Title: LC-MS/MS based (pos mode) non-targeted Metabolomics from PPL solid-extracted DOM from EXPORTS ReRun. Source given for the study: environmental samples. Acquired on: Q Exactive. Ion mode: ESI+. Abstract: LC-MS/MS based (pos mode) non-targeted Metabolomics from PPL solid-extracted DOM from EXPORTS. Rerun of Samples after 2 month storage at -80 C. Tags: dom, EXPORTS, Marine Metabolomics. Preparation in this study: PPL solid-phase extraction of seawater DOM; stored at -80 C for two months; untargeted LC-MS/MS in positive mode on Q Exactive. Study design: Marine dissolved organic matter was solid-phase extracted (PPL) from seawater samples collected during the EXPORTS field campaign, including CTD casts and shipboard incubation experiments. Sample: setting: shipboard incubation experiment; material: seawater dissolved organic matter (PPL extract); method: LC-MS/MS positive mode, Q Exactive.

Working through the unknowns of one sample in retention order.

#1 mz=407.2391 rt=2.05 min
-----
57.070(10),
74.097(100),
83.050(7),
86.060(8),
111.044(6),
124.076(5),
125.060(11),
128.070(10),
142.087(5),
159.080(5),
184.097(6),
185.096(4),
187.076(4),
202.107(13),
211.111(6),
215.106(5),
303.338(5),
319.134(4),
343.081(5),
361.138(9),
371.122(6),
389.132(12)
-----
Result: Small ions: 128.070 C6H10NO2+, 125.060 C7H9O2+, 111.044 C6H7O2+, 86.060 C4H8NO+, 83.050 C5H7O+, 74.097 C4H12N+, 57.070 C4H9+.

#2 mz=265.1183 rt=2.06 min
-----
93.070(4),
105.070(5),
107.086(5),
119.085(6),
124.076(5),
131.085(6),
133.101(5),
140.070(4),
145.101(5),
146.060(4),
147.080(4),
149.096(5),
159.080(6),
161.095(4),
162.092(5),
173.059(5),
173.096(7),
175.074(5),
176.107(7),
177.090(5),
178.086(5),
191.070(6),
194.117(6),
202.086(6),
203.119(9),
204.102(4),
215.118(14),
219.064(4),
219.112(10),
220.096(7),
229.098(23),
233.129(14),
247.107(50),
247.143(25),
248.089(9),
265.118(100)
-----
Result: The ion is C13H17N2O4+.

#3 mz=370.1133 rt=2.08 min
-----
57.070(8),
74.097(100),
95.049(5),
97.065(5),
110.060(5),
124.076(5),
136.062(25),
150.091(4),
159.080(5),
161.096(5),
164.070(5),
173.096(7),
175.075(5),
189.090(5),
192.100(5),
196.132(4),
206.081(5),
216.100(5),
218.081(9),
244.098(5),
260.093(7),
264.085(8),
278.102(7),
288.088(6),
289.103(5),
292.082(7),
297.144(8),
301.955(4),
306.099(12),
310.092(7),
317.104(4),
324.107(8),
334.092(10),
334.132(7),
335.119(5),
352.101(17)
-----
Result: Best ion formula, uncertain: C16H20NO9+. This scan alone may not settle the call.
Peak assignments: m/z 310.092 C14H16NO7+ (loss of C2H4O2); m/z 292.082 C14H14NO6+ (loss of C2H6O3); m/z 288.088 C15H14NO5+ (loss of CH6O4); m/z 278.102 C14H16NO5+ (loss of C2H4O4); m/z 260.093 C14H14NO4+; m/z 244.098 C14H14NO3+; m/z 218.081 C12H12NO3+; m/z 206.081 C11H12NO3+; m/z 175.075 C11H11O2+; m/z 173.096 C12H13O+; m/z 161.096 C11H13O+; m/z 150.091 C9H12NO+; m/z 136.062 C4H10NO4+; m/z 124.076 C7H10NO+; m/z 110.060 C6H8NO+; m/z 97.065 C6H9O+; m/z 95.049 C6H7O+; m/z 74.097 C4H12N+; m/z 57.070 C4H9+

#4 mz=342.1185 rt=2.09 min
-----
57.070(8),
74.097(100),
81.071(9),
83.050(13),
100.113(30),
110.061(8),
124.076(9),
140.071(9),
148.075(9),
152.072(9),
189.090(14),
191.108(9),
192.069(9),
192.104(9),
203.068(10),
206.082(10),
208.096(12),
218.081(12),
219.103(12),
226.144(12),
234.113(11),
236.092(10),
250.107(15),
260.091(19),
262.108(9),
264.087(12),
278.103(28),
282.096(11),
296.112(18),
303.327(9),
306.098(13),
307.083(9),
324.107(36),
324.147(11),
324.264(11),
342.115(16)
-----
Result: Likely formula C15H19NO8 ([M+H]+, ion C15H20NO8+).
Peak assignments: m/z 342.115 C15H20NO8+ (precursor); m/z 307.083 C15H15O7+ (loss of H2O + NH3); m/z 306.098 C15H16NO6+ (loss of 2 H2O); m/z 278.103 C14H16NO5+ (loss of CH2O2 + H2O); m/z 264.087 C13H14NO5+ (loss of C2H6O3); m/z 262.108 C14H16NO4+ (loss of CH4O4); m/z 250.107 C13H16NO4+ (loss of C2H4O4); m/z 236.092 C12H14NO4+; m/z 234.113 C13H16NO3+; m/z 226.144 C12H20NO3+; m/z 219.103 C13H15O3+; m/z 218.081 C12H12NO3+; m/z 206.082 C11H12NO3+; m/z 152.072 C8H10NO2+; m/z 148.075 C9H10NO+; m/z 140.071 C7H10NO2+; m/z 124.076 C7H10NO+; m/z 110.061 C6H8NO+; m/z 100.113 C6H14N+; m/z 83.050 C5H7O+; m/z 81.071 C6H9+; m/z 74.097 C4H12N+; m/z 57.070 C4H9+

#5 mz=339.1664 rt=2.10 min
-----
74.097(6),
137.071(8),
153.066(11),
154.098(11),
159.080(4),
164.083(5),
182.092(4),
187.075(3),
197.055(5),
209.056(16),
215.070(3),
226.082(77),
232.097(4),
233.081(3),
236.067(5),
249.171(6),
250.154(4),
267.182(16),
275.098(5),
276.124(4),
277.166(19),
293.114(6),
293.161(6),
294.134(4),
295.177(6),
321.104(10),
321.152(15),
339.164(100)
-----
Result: Tentative formulas, best first: C15H23N4O5+, score 0.54. The first would be C15H22N4O5 as [M+H]+. If C15H23N4O5+: assigned ions: 295.177 C14H23N4O3+, 293.114 C14H17N2O5+, 277.166 C14H21N4O2+, 267.182 C13H23N4O2+, 249.171 C13H21N4O+, 236.067 C10H10N3O4+, 233.081 C13H13O4+, 232.097 C13H14NO3+, 226.082 C9H12N3O4+, 209.056 C9H9N2O4+, 197.055 C8H9N2O4+, 187.075 C12H11O2+, 182.092 C8H12N3O2+, 164.083 C8H10N3O+, 159.080 C11H11O+, 154.098 C7H12N3O+, 153.066 C7H9N2O2+, 137.071 C7H9N2O+, 74.097 C4H12N+.

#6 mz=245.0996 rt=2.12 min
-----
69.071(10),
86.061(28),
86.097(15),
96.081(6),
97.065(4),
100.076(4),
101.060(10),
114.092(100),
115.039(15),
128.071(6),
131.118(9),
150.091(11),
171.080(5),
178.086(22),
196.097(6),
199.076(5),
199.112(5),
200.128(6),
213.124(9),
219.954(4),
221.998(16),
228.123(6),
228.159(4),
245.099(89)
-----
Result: Small ions: 150.091 C9H12NO+, 128.071 C6H10NO2+, 114.092 C6H12NO+, 101.060 C5H9O2+, 96.081 C6H10N+, 86.097 C5H12N+, 86.061 C4H8NO+, 69.071 C5H9+. Possible markers: 86.097 (leucine or isoleucine immonium).

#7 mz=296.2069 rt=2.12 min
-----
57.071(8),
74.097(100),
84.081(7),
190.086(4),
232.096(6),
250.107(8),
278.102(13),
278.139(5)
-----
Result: Tentative formulas, best first: C13H30NO6+, score 0.13. Small ions: 84.081 C5H10N+, 74.097 C4H12N+.

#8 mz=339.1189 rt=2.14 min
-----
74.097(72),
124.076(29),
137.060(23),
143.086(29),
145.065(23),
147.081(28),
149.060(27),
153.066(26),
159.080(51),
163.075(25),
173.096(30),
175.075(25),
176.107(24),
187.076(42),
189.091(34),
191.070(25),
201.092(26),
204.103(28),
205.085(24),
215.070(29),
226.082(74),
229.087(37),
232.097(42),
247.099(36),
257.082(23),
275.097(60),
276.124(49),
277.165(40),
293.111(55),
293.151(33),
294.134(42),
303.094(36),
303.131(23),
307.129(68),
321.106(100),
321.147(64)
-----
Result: Small ions: 153.066 C7H9N2O2+, 143.086 C11H11+, 124.076 C7H10NO+.
